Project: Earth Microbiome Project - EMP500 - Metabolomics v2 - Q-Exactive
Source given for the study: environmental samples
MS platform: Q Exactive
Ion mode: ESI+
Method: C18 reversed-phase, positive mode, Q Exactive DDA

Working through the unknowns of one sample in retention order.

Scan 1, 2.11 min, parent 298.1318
(83.0855,5) (C6H11+); (85.1008,4); (86.0600,9) (C4H8NO+); (95.0854,6) (C7H11+); (108.0119,7) (C2H6NO2S+); (120.0117,4); (126.0218,98) (C2H8NO3S+); (138.0218,34) (C3H8NO3S+);
(147.1261,4); (168.0324,100) (C4H10NO4S+); (234.1143,5); (262.1109,15) (C11H20NO4S+ loss of 2 H2O); (280.1574,5); (298.1328,36) (C11H24NO6S+ precursor)
Interpretation: Ion C11H24NO6S+, likely [M+H]+ of C11H23NO6S; structure open.

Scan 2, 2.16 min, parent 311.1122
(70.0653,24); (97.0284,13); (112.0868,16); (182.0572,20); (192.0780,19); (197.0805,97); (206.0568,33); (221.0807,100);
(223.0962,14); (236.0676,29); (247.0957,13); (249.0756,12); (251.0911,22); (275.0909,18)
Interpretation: Mass differences fit 2 H2O to 275.0909, C2H4O2 to 251.0911, CH2O2 + H2O to 247.0957. Small ions: 112.0868 C5H10N3+, 97.0284 C5H5O2+, 70.0653 C4H8N+.

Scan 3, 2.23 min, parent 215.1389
(61.0400,27); (67.0546,7) (C5H7+); (70.0290,6) (C3H4NO+); (71.0130,7) (C3H3O2+); (72.0446,6) (C3H6NO+); (84.0446,6) (C4H6NO+); (84.9596,7); (85.0397,18) (C3H5N2O+);
(95.0854,21) (C7H11+); (109.1011,10) (C8H13+); (154.1227,15) (C9H16NO+ loss of CH3NO2); (155.1065,98) (C9H15O2+ loss of CH4N2O); (176.9383,9); (215.1395,100) (C10H19N2O3+ precursor)
Interpretation: Tentatively Dethiobiotin, CC1NC(=O)NC1CCCCCC(=O)O (C10H18N2O3, [M+H]+).
Structure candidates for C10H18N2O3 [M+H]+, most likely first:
58% Dethiobiotin, CC1NC(=O)NC1CCCCCC(=O)O
42% something else

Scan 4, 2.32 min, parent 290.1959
(84.0445,12) (C4H6NO+); (86.0236,14) (C3H4NO2+); (123.0438,10) (C7H7O2+); (130.0497,100) (C5H8NO3+); (132.0292,19) (C4H6NO4+); (139.0389,32) (C7H7O3+); (147.0432,4) (C9H7O2+); (176.0552,47) (C6H10NO5+);
(181.1672,3); (190.1729,4); (198.1483,4); (274.0169,3)
Interpretation: Ion formula probably C14H28NO5+.

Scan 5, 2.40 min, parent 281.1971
(68.0498,4) (C4H6N+); (70.0654,100) (C4H8N+); (92.0492,5) (C6H6N+); (108.0443,20) (C6H6NO+); (112.0868,68) (C5H10N3+); (124.0868,41) (C6H10N3+); (158.0065,25); (161.0964,4) (C11H13O+);
(204.0437,4); (205.0462,7); (206.0388,64); (213.1132,4); (263.1270,6); (281.1974,39) (C14H25N4O2+ precursor)
Interpretation: Ion formula probably C14H25N4O2+. Another ion of the same compound would help confirm this.

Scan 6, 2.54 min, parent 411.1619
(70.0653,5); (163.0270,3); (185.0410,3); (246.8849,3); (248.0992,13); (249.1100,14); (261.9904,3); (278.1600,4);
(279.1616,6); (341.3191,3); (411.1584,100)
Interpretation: Mass differences fit C6H10O5 to 249.1100. Small ions: 70.0653 C4H8N+.

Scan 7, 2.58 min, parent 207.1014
(105.0697,18) (C8H9+); (107.0853,20) (C8H11+); (109.0646,17) (C7H9O+ loss of C5H6O2); (119.0853,25) (C9H11+ loss of C3H4O3); (123.0802,18) (C8H11O+ loss of C4H4O2); (147.0801,26) (C10H11O+ loss of C2H4O2); (147.1168,18); (149.0959,100) (C10H13O+ loss of C2H2O2);
(161.0959,37) (C11H13O+ loss of CH2O2); (161.1324,15); (165.1272,24); (189.0907,20) (C12H13O2+ loss of H2O); (189.1272,33); (207.1020,31) (C12H15O3+ precursor)
Interpretation: Composition C12H15O3+; not identified further. A better scan would help confirm this.

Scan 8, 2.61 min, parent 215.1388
(56.0499,4) (C3H6N+); (61.0400,40); (67.0545,9) (C5H7+); (70.0290,6) (C3H4NO+); (71.0130,13) (C3H3O2+); (71.0494,5) (C4H7O+); (85.0396,14) (C3H5N2O+); (95.0854,30) (C7H11+);
(99.0442,6) (C5H7O2+); (109.1011,11) (C8H13+); (126.1275,5) (C8H16N+ loss of C2H3NO3); (154.1225,26) (C9H16NO+ loss of CH3NO2); (155.1064,84) (C9H15O2+ loss of CH4N2O); (215.1389,100) (C10H19N2O3+ precursor)
Interpretation: Tentatively Dethiobiotin, CC1NC(=O)NC1CCCCCC(=O)O (C10H18N2O3, [M+H]+).
Structure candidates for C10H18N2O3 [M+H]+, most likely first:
59% Dethiobiotin, CC1NC(=O)NC1CCCCCC(=O)O
41% something else

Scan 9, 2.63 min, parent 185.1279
(71.0858,5) (C5H11+); (72.0446,10) (C3H6NO+); (79.0544,5) (C6H7+); (81.0699,6) (C6H9+); (82.0652,8) (C5H8N+); (86.0599,4) (C4H8NO+ loss of C5H9NO); (107.0854,4) (C8H11+ loss of CH6N2O2); (124.1115,4) (C8H14N+ loss of CH3NO2);
(125.0593,3) (C7H9O2+ loss of C2H8N2); (142.1225,39) (C8H16NO+ loss of HNCO); (153.0543,3); (157.1013,4); (168.1015,3) (C9H14NO2+ loss of NH3); (185.1282,100) (C9H17N2O2+ precursor)
Interpretation: Ion C9H17N2O2+, likely [M+H]+ of C9H16N2O2; structure open.

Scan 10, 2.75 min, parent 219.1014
(55.0547,18) (C4H7+); (97.1013,20); (131.0853,66) (C10H11+ loss of C3H4O3); (149.0961,23) (C10H13O+ loss of C3H2O2); (159.0803,57) (C11H11O+ loss of C2H4O2); (159.1164,12); (161.0959,16) (C11H13O+ loss of C2H2O2); (173.0958,28) (C12H13O+ loss of CH2O2);
(174.0672,23) (C11H10O2+•); (177.0909,30) (C11H13O2+ loss of C2H2O); (189.0907,51) (C12H13O2+ loss of CH2O); (191.1064,16) (C12H15O2+ loss of CO); (201.0904,28) (C13H13O2+ loss of H2O); (219.1013,100) (C13H15O3+ precursor)
Interpretation: Composition C13H15O3+; not identified further. A better scan would help confirm this.

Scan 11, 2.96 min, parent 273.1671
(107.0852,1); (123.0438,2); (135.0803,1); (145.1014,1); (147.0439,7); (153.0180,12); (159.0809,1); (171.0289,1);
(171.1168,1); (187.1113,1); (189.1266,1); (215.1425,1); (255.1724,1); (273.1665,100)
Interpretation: Composition C12H26NaO5+; not identified further. Another ion of the same compound would help confirm this.

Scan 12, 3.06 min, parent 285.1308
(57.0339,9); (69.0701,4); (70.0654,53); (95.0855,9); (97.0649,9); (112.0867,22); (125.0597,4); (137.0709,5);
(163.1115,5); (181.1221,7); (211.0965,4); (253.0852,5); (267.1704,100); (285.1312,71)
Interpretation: Small ions: 112.0867 C5H10N3+, 97.0649 C6H9O+, 95.0855 C7H11+, 70.0654 C4H8N+, 57.0339 C3H5O+.

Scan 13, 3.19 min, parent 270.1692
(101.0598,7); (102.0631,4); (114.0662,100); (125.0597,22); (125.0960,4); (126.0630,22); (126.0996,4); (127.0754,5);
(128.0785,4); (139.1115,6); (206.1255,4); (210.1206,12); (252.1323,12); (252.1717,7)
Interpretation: Composition C14H24NO4+; not identified further. A better scan would help confirm this.

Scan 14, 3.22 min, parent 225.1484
(67.0545,11) (C5H7+); (95.0491,22) (C6H7O+); (99.0440,9) (C5H7O2+); (107.0490,32) (C7H7O+); (119.0854,9) (C9H11+); (123.0803,10) (C8H11O+); (133.1010,24) (C10H13+ loss of C3H8O3); (143.0854,11) (C11H11+ loss of C2H10O3);
(161.0960,43) (C11H13O+ loss of C2H8O2); (171.0802,35); (179.1065,36) (C11H15O2+ loss of C2H6O); (189.0908,100); (207.1014,39); (207.1374,19) (C13H19O2+ loss of H2O)
Interpretation: Ion C13H21O3+, likely [M+H]+ of C13H20O3; structure open.

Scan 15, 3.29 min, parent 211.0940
(81.0699,17) (C6H9+); (83.0491,15) (C5H7O+); (95.0855,35) (C7H11+); (107.0854,22) (C8H11+); (109.0647,17) (C7H9O+); (109.1011,100) (C8H13+); (119.0854,28) (C9H11+ loss of H5NaO4); (123.0803,18) (C8H11O+ loss of CH5NaO3);
(133.1010,26); (135.1166,91); (137.0959,22) (C9H13O+ loss of H3NaO3); (151.1480,15); (175.1480,32); (193.1583,25)
Interpretation: Ion C9H16NaO4+, likely [M+Na]+ of C9H16O4; structure open. A better scan would help confirm this.
Structure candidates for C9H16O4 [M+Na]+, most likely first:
9% Azelaic acid, O=C(O)CCCCCCCC(=O)O
3% 4,6-dihydroxy-3,5,7-trimethyloxepan-2-one, CC1OC(=O)C(C)C(O)C(C)C1O
88% something else

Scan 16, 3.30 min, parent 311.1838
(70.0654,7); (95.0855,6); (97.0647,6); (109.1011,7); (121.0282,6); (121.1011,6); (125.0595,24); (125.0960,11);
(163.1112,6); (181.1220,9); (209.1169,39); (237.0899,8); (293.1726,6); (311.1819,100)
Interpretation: Mass differences fit H2O to 293.1726. Small ions: 163.1112 C11H15O+, 125.0960 C8H13O+, 125.0595 C7H9O2+, 109.1011 C8H13+, 97.0647 C6H9O+, 95.0855 C7H11+, 70.0654 C4H8N+.

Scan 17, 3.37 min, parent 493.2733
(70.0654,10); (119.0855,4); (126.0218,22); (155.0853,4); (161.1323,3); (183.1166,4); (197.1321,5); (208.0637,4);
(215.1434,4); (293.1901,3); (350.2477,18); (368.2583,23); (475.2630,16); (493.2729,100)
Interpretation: Mass differences fit H2O to 475.2630. Ranked ion formulas (unconfirmed): C26H41N2O5S+ (97% of fragment height). Under C26H41N2O5S+: fragments: 475.2630 C26H39N2O4S+, 368.2583 C24H34NO2+, 350.2477 C24H32NO+, 293.1901 C21H25O+, 215.1434 C15H19O+, 208.0637 C7H14NO4S+, 197.1321 C15H17+, 183.1166 C14H15+, 161.1323 C12H17+, 155.0853 C12H11+, 126.0218 C2H8NO3S+, 119.0855 C9H11+, 70.0654 C4H8N+.

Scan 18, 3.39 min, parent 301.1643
(93.0699,27) (C7H9+); (109.1013,22) (C8H13+); (111.0439,86) (C6H7O2+); (121.1009,27); (135.1167,40) (C10H15+); (145.1009,24) (C11H13+); (153.1272,53) (C10H17O+); (163.1115,88) (C11H15O+);
(177.0546,30); (181.1221,100) (C11H17O2+); (191.1063,84) (C12H15O2+); (227.1284,76) (C12H19O4+ loss of C3H6O2); (255.1125,82); (301.1625,41) (C15H25O6+ precursor)
Interpretation: Ion formula probably C15H25O6+.

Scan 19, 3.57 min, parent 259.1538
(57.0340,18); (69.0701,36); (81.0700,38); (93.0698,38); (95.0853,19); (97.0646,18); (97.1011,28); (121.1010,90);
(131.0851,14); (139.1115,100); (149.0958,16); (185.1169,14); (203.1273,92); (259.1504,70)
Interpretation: Mass differences fit C6H10O5 to 97.1011. Ranked ion formulas (unconfirmed): C13H23O5+ (89% of fragment height). Top candidate: [M+H]+ of C13H22O5. Under C13H23O5+: assigned ions: 203.1273 C10H19O4+, 185.1169 C10H17O3+, 149.0958 C10H13O+, 139.1115 C9H15O+, 131.0851 C10H11+, 97.1011 C7H13+, 97.0646 C6H9O+, 95.0853 C7H11+, 93.0698 C7H9+, 81.0700 C6H9+, 69.0701 C5H9+, 57.0340 C3H5O+.

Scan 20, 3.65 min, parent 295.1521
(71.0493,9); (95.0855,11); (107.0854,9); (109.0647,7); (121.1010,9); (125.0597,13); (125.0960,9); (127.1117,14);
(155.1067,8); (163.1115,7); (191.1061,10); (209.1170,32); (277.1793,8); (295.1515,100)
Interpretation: Small ions: 163.1115 C11H15O+, 155.1067 C9H15O2+, 127.1117 C8H15O+, 125.0960 C8H13O+, 125.0597 C7H9O2+, 109.0647 C7H9O+, 107.0854 C8H11+, 95.0855 C7H11+, 71.0493 C4H7O+. Ranked ion formulas (unconfirmed): C14H24NaO5+ (95% of fragment height).

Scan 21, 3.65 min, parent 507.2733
(60.0812,18) (C3H10N+); (85.0284,19) (C4H5O2+); (95.0856,19) (C7H11+); (119.0854,17) (C9H11+); (126.0218,67) (C2H8NO3S+); (144.1015,17) (C7H14NO2+); (161.1323,33) (C12H17+); (175.1481,16) (C13H19+);
(179.1432,17) (C12H19O+); (203.1425,13) (C14H19O+); (221.1531,27) (C14H21O2+); (304.1566,12) (C14H26NO4S+); (382.2586,46) (C21H36NO5+); (507.2708,100) (C23H43N2O8S+ precursor)
Interpretation: Ion C23H43N2O8S+, likely [M+H]+ of C23H42N2O8S; structure open.
Structure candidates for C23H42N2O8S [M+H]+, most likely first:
11% C[N+](C)(C)CC(CC(=O)[O-])OC(=O)CCCCCCCC=CCCCC(=O)NCCS(=O)(=O)O (in silico)
89% something else

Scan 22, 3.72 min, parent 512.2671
(119.0854,6) (C9H11+); (126.0219,18) (C2H8NO3S+); (183.1164,3); (199.1476,5) (C15H19+); (209.1323,100) (C16H17+); (227.1428,8) (C16H19O+); (275.1787,3); (315.2104,9) (C24H27+);
(333.2211,30) (C24H29O+); (351.2318,24) (C24H31O2+); (369.2418,4); (476.2462,16) (C26H38NO5S+ loss of 2 H2O)
Interpretation: Ion C26H42NO7S+, likely [M+H]+ of C26H41NO7S; structure open. Likely class: Steroids and steroid derivatives.
Structure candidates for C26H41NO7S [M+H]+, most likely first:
11% CC(CCC(=O)NCCS(=O)(=O)O)C1CCC2C3C(O)CC4=CC(=O)CCC4(C)C3CC(O)C12C (in silico)
89% something else

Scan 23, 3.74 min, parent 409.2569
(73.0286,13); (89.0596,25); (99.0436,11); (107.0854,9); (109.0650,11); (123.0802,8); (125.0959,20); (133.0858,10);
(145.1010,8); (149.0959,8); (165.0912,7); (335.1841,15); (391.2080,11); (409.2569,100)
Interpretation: Small ions: 165.0912 C10H13O2+, 149.0959 C10H13O+, 145.1010 C11H13+, 133.0858 C6H13O3+, 125.0959 C8H13O+, 123.0802 C8H11O+, 109.0650 C7H9O+, 107.0854 C8H11+, 99.0436 C5H7O2+, 89.0596 C4H9O2+, 73.0286 C3H5O2+. Ranked ion formulas (unconfirmed): C23H37O6+ (90% of fragment height).

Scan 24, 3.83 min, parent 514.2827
(126.0218,54) (C2H8NO3S+); (199.1479,22) (C15H19+); (208.0637,19) (C7H14NO4S+); (209.1320,17) (C16H17+); (227.1429,28) (C16H19O+); (243.1380,23) (C16H19O2+); (253.1576,18) (C18H21O+); (307.2418,40) (C23H31+);
(317.2263,37) (C24H29+); (335.2365,100) (C24H31O+); (353.2472,67) (C24H33O2+); (460.2510,30) (C26H38NO4S+ loss of 3 H2O); (478.2615,58) (C26H40NO5S+ loss of 2 H2O); (496.2730,21) (C26H42NO6S+ loss of H2O)
Interpretation: Tentatively 7-oxo-taurodeoxycholate, CC(CCC(=O)NCCS(=O)(=O)O)C1CCC2C3C(=O)CC4CC(O)CCC4(C)C3CC(O)C12C (C26H43NO7S, [M+H]+). Likely class: Steroids and steroid derivatives.
Structure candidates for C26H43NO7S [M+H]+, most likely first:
52% 7-oxo-taurodeoxycholate, CC(CCC(=O)NCCS(=O)(=O)O)C1CCC2C3C(=O)CC4CC(O)CCC4(C)C3CC(O)C12C
48% something else

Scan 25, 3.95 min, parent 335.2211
(81.0700,14) (C6H9+); (85.0648,14) (C5H9O+); (93.0698,16) (C7H9+); (95.0854,23) (C7H11+); (105.0697,15) (C8H9+); (119.0854,18) (C9H11+); (131.0852,19) (C10H11+); (157.1010,26) (C12H13+);
(209.1323,100); (223.1481,17) (C17H19+); (227.1429,30); (235.1482,28) (C18H19+); (291.2106,14); (317.2268,79)
Interpretation: Ion formula probably C20H31O4+.

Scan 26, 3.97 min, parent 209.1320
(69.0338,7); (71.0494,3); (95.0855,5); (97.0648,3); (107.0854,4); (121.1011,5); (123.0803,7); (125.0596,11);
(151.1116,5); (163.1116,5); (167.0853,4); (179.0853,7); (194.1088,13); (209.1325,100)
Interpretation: Ion formula probably C16H17+.

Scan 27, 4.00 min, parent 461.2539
(107.0854,14) (C8H11+); (126.0217,100); (145.1009,11) (C11H13+); (157.1010,14) (C12H13+); (159.1166,20) (C12H15+); (185.1320,12) (C14H17+); (199.1478,20) (C15H19+); (208.0635,23) (C13H8N2O+•);
(209.1322,38) (C16H17+); (213.1634,18) (C16H21+); (227.1429,32) (C16H19O+); (227.1782,15); (319.2415,37) (C24H31+); (337.2521,58) (C24H33O+)
Interpretation: Ion C27H33N4O3+, likely [M+H]+ of C27H32N4O3; structure open. A better scan would help confirm this.

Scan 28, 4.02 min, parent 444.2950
(60.0811,17) (C3H10N+); (69.0701,9) (C5H9+); (81.0699,10) (C6H9+); (85.0284,21) (C4H5O2+); (95.0854,30) (C7H11+); (107.0854,10) (C8H11+); (109.1009,10) (C8H13+); (121.1010,12);
(123.0803,11) (C8H11O+); (123.1167,8) (C9H15+); (163.1480,15) (C12H19+); (177.1635,7) (C13H21+); (247.1695,7); (444.2961,100) (C23H42NO7+ precursor)
Interpretation: Ion C23H42NO7+, likely [M+H]+ of C23H41NO7; structure open.

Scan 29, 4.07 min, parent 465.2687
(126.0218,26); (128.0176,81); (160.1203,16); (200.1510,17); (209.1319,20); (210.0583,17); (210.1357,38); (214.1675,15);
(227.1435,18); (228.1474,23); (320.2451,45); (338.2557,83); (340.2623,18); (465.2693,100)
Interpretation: Unknown.
